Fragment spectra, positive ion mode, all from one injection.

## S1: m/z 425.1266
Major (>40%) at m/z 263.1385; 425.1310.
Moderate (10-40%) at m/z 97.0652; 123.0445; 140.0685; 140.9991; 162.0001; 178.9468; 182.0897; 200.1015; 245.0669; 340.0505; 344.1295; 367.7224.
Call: Low-mass fragments fit 123.0445 C7H7O2+, 97.0652 C6H9O+. No confident formula. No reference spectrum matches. Retention 4.9 min.

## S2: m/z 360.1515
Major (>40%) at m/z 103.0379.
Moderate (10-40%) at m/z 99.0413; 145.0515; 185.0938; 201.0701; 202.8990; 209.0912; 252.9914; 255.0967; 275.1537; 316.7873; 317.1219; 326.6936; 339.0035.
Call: No confident formula. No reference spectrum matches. Retention 4.5 min.

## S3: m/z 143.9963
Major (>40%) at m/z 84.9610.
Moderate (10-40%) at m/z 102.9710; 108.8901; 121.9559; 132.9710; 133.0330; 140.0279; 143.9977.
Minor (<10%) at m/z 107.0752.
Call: Reads as inorganic or metal-containing ion. Estimated probability 0.65. Retention 4.5 min.

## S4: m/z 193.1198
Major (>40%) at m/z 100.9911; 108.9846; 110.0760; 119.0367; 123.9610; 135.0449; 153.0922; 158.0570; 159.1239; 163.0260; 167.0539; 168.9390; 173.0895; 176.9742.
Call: No confident formula. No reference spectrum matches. Retention 4.5 min.

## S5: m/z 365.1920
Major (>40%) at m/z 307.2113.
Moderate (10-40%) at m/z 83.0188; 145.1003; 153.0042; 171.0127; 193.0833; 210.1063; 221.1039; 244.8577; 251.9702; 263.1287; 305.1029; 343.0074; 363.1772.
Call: Low-mass fragments fit 145.1003 C11H13+. No confident formula. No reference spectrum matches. Retention 4.9 min.

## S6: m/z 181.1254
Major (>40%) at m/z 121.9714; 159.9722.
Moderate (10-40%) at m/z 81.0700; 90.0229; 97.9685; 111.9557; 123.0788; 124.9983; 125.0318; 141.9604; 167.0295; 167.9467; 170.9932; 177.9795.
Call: Ion formula probably C8H21O2S+. This ion alone may not settle the call. Much of the strong signal is not assigned to this ion. Retention 4.3 min.

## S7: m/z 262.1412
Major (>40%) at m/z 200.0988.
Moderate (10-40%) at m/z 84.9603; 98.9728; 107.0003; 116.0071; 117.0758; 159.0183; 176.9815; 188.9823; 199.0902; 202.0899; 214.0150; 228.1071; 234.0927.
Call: Ion formula C13H21NNaO3+; adduct and structure open. This ion alone may not settle the call. Much of the strong signal is not assigned to this ion. Retention 4.2 min.

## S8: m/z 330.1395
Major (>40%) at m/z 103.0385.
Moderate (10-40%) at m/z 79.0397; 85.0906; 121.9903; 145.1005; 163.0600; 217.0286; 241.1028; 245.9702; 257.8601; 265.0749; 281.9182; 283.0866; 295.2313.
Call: Low-mass fragments fit 103.0385 C4H7O3+, 79.0397 C2H7O3+. Candidate ion formulas, none certain: C11H24NO10+, score 0.10. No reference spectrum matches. Retention 4.3 min.

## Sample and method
Acquired on: maXis 4G
Sample: run type: blank
Study: Nobel twin study blood plasma
Keywords: blood, serum, twins, NAFLD, Cirrhosis
MassIVE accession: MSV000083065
